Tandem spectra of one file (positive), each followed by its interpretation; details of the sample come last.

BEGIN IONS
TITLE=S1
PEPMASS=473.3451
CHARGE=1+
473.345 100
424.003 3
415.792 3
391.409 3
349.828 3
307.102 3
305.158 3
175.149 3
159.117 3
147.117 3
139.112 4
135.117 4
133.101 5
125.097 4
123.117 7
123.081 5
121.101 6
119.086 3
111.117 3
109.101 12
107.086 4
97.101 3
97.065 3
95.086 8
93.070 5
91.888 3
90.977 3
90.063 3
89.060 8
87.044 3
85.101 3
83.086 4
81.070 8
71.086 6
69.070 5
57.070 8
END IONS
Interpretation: Best ion formula, uncertain: C24H50NaO7+. This ion alone may not settle the call. (p = 0.70). RT 356 s.
Peak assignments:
- 57.070 C4H9+
- 69.070 C5H9+
- 71.086 C5H11+
- 81.070 C6H9+
- 83.086 C6H11+
- 85.101 C6H13+
- 87.044 C4H7O2+
- 93.070 C7H9+
- 95.086 C7H11+
- 97.065 C6H9O+
- 97.101 C7H13+
- 107.086 C8H11+
- 109.101 C8H13+
- 111.117 C8H15+
- 119.086 C9H11+
- 123.081 C8H11O+
- 123.117 C9H15+
- 125.097 C8H13O+
- 133.101 C10H13+
- 135.117 C10H15+
- 139.112 C9H15O+
- 147.117 C11H15+
- 159.117 C12H15+
- 175.149 C13H19+
- 305.158 C12H26NaO7+
- 473.345 C24H50NaO7+ (precursor)

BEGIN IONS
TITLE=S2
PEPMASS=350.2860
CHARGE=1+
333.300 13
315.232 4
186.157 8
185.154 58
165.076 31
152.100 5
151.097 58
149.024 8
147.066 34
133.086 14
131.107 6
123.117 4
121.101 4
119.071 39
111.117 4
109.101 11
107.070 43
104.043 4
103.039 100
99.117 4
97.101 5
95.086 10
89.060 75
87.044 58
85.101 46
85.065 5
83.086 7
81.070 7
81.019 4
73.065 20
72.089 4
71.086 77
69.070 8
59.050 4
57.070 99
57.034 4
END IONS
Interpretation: Small ions: 147.066 C6H11O4+, 133.086 C6H13O3+, 131.107 C7H15O2+, 119.071 C5H11O3+, 109.101 C8H13+, 107.070 C4H11O3+, 103.039 C4H7O3+, 95.086 C7H11+, 89.060 C4H9O2+, 87.044 C4H7O2+, 85.101 C6H13+, 83.086 C6H11+, 81.070 C6H9+, 73.065 C4H9O+, 71.086 C5H11+, 69.070 C5H9+, 57.070 C4H9+. Formula: undetermined. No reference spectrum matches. RT 359 s.

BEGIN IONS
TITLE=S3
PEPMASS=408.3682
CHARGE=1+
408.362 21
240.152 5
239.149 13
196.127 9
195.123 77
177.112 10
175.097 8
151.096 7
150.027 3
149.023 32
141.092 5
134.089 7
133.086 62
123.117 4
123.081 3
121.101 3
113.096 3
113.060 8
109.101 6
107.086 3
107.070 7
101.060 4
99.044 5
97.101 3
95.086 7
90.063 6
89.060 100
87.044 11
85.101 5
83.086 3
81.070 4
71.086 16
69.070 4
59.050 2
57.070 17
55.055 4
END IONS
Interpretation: [M+NH4]+ of C22H46O5; a weak lead is 2-[2-[2-(2-tetradecoxyethoxy)ethoxy]ethoxy]ethanol, CCCCCCCCCCCCCCOCCOCCOCCOCCO or something close to it. Class: Organooxygen compounds. (p = 0.59). RT 360 s.
Possible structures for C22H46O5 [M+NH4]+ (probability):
- 2-[2-[2-(2-tetradecoxyethoxy)ethoxy]ethoxy]ethanol, CCCCCCCCCCCCCCOCCOCCOCCOCCO (0.59)
- none of these (0.41)
Peak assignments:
- 55.055 C4H7+
- 57.070 C4H9+
- 71.086 C5H11+
- 85.101 C6H13+
- 87.044 C4H7O2+
- 95.086 C7H11+
- 99.044 C5H7O2+
- 101.060 C5H9O2+
- 107.070 C4H11O3+
- 109.101 C8H13+
- 113.060 C6H9O2+
- 141.092 C8H13O2+
- 151.096 C6H15O4+
- 175.097 C8H15O4+
- 195.123 C8H19O5+

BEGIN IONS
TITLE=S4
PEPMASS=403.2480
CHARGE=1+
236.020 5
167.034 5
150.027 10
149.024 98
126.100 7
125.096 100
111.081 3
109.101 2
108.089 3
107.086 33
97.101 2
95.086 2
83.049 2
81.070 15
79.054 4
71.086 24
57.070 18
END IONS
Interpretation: Likely formula C24H34O5 ([M+H]+, ion C24H35O5+). Class: Benzene and substituted derivatives. (p = 0.86). RT 360 s.
Peak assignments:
- 57.070 C4H9+
- 71.086 C5H11+
- 81.070 C6H9+
- 107.086 C8H11+
- 125.096 C8H13O+
- 149.024 C8H5O3+
- 167.034 C8H7O4+

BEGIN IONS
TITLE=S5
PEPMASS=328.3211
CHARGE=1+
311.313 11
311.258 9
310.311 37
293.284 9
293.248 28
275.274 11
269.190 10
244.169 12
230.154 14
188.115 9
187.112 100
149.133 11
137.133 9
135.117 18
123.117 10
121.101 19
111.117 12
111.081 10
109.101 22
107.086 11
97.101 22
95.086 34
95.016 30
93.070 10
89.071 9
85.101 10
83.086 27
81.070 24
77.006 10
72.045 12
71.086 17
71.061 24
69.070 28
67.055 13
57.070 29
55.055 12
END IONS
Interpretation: Best ion formula, uncertain: C20H42NO2+. (p = 0.82). RT 361 s.
Peak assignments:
- 55.055 C4H7+
- 57.070 C4H9+
- 67.055 C5H7+
- 69.070 C5H9+
- 71.086 C5H11+
- 72.045 C3H6NO+
- 81.070 C6H9+
- 83.086 C6H11+
- 85.101 C6H13+
- 93.070 C7H9+
- 95.086 C7H11+
- 97.101 C7H13+
- 107.086 C8H11+
- 109.101 C8H13+
- 111.081 C7H11O+
- 111.117 C8H15+
- 123.117 C9H15+
- 135.117 C10H15+
- 137.133 C10H17+
- 149.133 C11H17+
- 275.274 C20H35+ (2 H2O + NH3 lost)
- 293.284 C20H37O+ (H2O + NH3 lost)
- 310.311 C20H40NO+ (H2O lost)

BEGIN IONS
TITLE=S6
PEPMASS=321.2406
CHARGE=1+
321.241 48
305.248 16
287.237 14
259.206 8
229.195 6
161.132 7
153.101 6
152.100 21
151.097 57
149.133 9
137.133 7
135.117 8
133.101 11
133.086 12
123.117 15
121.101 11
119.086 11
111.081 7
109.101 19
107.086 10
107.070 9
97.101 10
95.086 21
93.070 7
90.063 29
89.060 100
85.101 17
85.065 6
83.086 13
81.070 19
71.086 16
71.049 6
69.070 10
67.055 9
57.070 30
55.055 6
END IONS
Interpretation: Likely formula C18H34O3 ([M+Na]+, ion C18H34NaO3+). Class: Fatty Acyls. This ion alone may not settle the call. (p = 0.74). RT 361 s.
Peak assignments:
- 55.055 C4H7+
- 57.070 C4H9+
- 67.055 C5H7+
- 69.070 C5H9+
- 71.049 C4H7O+
- 71.086 C5H11+
- 81.070 C6H9+
- 83.086 C6H11+
- 85.065 C5H9O+
- 85.101 C6H13+
- 93.070 C7H9+
- 95.086 C7H11+
- 97.101 C7H13+
- 107.070 C4H11O3+
- 107.086 C8H11+
- 109.101 C8H13+
- 111.081 C7H11O+
- 119.086 C9H11+
- 123.117 C9H15+
- 133.101 C10H13+
- 135.117 C10H15+
- 137.133 C10H17+
- 149.133 C11H17+
- 161.132 C12H17+
- 229.195 C17H25+ (CH9NaO3 lost)
- 321.241 C18H34NaO3+ (precursor)

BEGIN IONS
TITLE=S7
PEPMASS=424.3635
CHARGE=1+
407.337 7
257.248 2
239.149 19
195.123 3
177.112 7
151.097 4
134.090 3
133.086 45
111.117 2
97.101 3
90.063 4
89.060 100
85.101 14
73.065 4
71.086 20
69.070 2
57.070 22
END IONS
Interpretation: [M+NH4]+ of C22H46O6; a weak lead is Laureth-5, CCCCCCCCCCCCOCCOCCOCCOCCOCCO or something close to it. Class: Organooxygen compounds. (p = 0.69). RT 365 s.
Possible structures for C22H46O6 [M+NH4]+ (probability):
- Laureth-5, CCCCCCCCCCCCOCCOCCOCCOCCOCCO (0.69)
- CCCCCC(C)CCCCCOCCOCCOCCOCCOCCO (0.07)
- CCCCCCCCC(C)CCOCCOCCOCCOCCOCCO (0.06)
- CCCCCCC(C)CCCCOCCOCCOCCOCCOCCO (0.03)
- none of these (0.15)
Peak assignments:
- 57.070 C4H9+
- 71.086 C5H11+
- 85.101 C6H13+
- 239.149 C10H23O6+
- 407.337 C22H47O6+ (NH3 lost)

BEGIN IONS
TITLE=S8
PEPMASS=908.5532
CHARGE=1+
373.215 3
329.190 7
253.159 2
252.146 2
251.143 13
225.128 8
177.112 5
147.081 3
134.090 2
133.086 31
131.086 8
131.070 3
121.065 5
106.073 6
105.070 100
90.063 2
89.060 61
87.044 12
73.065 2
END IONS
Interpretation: Small ions: 133.086 C6H13O3+, 131.086 C10H11+, 105.070 C8H9+, 89.060 C4H9O2+, 87.044 C4H7O2+. Formula: undetermined. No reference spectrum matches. RT 367 s.

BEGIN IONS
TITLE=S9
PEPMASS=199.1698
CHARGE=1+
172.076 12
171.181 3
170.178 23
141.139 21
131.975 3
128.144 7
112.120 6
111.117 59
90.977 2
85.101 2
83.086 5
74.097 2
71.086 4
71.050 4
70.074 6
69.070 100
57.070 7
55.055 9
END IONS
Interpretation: Likely formula C12H22O2 ([M+H]+, ion C12H23O2+). (p = 0.85). RT 367 s.
Peak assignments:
- 55.055 C4H7+
- 57.070 C4H9+
- 69.070 C5H9+
- 83.086 C6H11+
- 111.117 C8H15+ (C4H8O2 lost)

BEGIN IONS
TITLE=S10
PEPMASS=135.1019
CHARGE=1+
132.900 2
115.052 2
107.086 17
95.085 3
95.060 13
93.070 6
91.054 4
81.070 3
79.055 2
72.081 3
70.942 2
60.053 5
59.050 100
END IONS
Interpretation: Likely formula C6H14O3 ([M+H]+, ion C6H15O3+). Class: Organooxygen compounds. (p = 0.81). RT 368 s.
Peak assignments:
- 59.050 C3H7O+ (C3H8O2 lost)

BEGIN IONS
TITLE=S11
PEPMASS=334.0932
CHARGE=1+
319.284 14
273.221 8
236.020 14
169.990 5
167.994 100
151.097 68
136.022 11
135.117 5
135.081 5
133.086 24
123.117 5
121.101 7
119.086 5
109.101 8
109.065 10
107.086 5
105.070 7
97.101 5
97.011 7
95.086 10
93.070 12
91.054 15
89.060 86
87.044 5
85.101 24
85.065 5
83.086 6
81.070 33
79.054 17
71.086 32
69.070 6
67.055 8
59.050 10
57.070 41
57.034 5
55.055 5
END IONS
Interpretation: Small ions: 151.097 C6H15O4+, 133.086 C6H13O3+, 119.086 C9H11+, 109.101 C8H13+, 109.065 C7H9O+, 107.086 C8H11+, 105.070 C8H9+, 97.101 C7H13+, 95.086 C7H11+, 93.070 C7H9+, 91.054 C7H7+, 89.060 C4H9O2+, 87.044 C4H7O2+, 85.101 C6H13+, 83.086 C6H11+, 81.070 C6H9+, 79.054 C6H7+, 71.086 C5H11+, 69.070 C5H9+, 67.055 C5H7+, 59.050 C3H7O+, 57.070 C4H9+, 55.055 C4H7+. Formula: undetermined. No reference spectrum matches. RT 369 s.

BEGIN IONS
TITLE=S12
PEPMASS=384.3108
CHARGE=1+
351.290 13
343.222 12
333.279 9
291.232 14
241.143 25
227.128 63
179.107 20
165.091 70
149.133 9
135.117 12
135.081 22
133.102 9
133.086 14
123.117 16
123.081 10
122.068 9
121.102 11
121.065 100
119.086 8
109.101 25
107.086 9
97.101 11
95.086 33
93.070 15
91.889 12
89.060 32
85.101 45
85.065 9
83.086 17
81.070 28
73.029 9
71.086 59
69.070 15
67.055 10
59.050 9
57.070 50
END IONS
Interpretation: Likely formula C22H38O4 ([M+NH4]+, ion C22H42NO4+). (p = 0.85). RT 369 s.
Peak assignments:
- 57.070 C4H9+
- 59.050 C3H7O+
- 67.055 C5H7+
- 69.070 C5H9+
- 71.086 C5H11+
- 73.029 C3H5O2+
- 81.070 C6H9+
- 83.086 C6H11+
- 85.065 C5H9O+
- 85.101 C6H13+
- 93.070 C7H9+
- 95.086 C7H11+
- 97.101 C7H13+
- 107.086 C8H11+
- 109.101 C8H13+
- 119.086 C9H11+
- 121.065 C8H9O+
- 123.081 C8H11O+
- 123.117 C9H15+
- 133.102 C10H13+
- 135.081 C9H11O+
- 135.117 C10H15+
- 149.133 C11H17+
- 165.091 C10H13O2+
- 179.107 C11H15O2+
- 227.128 C12H19O4+
- 241.143 C13H21O4+
- 291.232 C19H31O2+ (C3H11NO2 lost)

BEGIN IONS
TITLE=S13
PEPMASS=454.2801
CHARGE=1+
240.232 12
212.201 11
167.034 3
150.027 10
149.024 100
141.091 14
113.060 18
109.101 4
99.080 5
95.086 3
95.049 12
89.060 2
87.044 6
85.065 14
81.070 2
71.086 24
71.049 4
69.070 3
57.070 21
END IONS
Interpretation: Formula candidates: C24H40NO7+ (score 0.88, explains 95%). Under C24H40NO7+: peaks explained: 240.232 C15H30NO+, 212.201 C13H26NO+, 149.024 C8H5O3+, 141.091 C8H13O2+, 113.060 C6H9O2+, 109.101 C8H13+, 99.080 C6H11O+, 95.049 C6H7O+, 87.044 C4H7O2+, 85.065 C5H9O+, 71.086 C5H11+, 71.049 C4H7O+, 57.070 C4H9+. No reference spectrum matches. RT 372 s.

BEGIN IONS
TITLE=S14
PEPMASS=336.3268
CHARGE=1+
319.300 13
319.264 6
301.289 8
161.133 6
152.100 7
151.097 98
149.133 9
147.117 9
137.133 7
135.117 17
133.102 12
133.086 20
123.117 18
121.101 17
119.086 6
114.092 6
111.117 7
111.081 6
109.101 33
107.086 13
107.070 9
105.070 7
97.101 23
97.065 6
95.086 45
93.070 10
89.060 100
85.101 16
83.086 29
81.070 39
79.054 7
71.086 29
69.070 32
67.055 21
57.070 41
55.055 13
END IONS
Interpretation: Best ion formula, uncertain: C22H42NO+. This ion alone may not settle the call. (p = 0.65). RT 373 s.
Peak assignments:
- 55.055 C4H7+
- 57.070 C4H9+
- 67.055 C5H7+
- 69.070 C5H9+
- 71.086 C5H11+
- 79.054 C6H7+
- 81.070 C6H9+
- 83.086 C6H11+
- 85.101 C6H13+
- 93.070 C7H9+
- 95.086 C7H11+
- 97.065 C6H9O+
- 97.101 C7H13+
- 105.070 C8H9+
- 107.086 C8H11+
- 109.101 C8H13+
- 111.081 C7H11O+
- 111.117 C8H15+
- 114.092 C6H12NO+
- 119.086 C9H11+
- 123.117 C9H15+
- 133.102 C10H13+
- 135.117 C10H15+
- 137.133 C10H17+
- 147.117 C11H15+
- 149.133 C11H17+
- 161.133 C12H17+
- 301.289 C22H37+ (H2O + NH3 lost)
- 319.300 C22H39O+ (NH3 lost)

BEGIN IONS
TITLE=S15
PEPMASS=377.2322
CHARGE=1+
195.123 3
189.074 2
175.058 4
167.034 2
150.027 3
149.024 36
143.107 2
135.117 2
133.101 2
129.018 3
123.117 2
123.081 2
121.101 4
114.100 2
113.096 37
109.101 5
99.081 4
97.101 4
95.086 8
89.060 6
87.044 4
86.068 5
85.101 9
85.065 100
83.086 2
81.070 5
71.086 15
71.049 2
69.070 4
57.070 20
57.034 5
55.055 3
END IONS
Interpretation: Likely formula C22H32O5 ([M+H]+, ion C22H33O5+). (p = 0.85). RT 374 s.
Peak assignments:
- 57.034 C3H5O+
- 57.070 C4H9+
- 71.086 C5H11+
- 81.070 C6H9+
- 85.065 C5H9O+
- 85.101 C6H13+
- 87.044 C4H7O2+
- 95.086 C7H11+
- 97.101 C7H13+
- 109.101 C8H13+
- 113.096 C7H13O+
- 149.024 C8H5O3+

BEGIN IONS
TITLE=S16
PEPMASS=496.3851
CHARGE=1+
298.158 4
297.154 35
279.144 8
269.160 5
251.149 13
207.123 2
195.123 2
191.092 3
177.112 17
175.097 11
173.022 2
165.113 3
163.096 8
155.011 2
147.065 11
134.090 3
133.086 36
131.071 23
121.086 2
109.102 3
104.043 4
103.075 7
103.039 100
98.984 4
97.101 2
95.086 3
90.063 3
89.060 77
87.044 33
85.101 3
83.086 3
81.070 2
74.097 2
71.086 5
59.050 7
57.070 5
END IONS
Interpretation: [M+NH4]+ of C25H50O8; a weak lead is CCCCCCCCCCCCCOCCOCCOCCOCCOCCOCC(=O)O or something close to it. Class: Carboxylic acids and derivatives. (p = 0.57). RT 375 s.
Possible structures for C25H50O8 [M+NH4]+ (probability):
- CCCCCCCCCCCCCOCCOCCOCCOCCOCCOCC(=O)O (0.57)
- none of these (0.43)
Peak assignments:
- 57.070 C4H9+
- 59.050 C3H7O+
- 71.086 C5H11+
- 87.044 C4H7O2+
- 89.060 C4H9O2+
- 103.039 C4H7O3+
- 103.075 C5H11O2+
- 131.071 C6H11O3+
- 133.086 C6H13O3+
- 147.065 C6H11O4+
- 163.096 C7H15O4+
- 175.097 C8H15O4+
- 177.112 C8H17O4+
- 251.149 C11H23O6+
- 269.160 C11H25O7+
- 297.154 C12H25O8+

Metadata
MS platform: Q Exactive
Sample metadata: run type: blank
Project: Mono-Colonized GF Reporter Mice
Tags: Germ-free, Mouse
Accession: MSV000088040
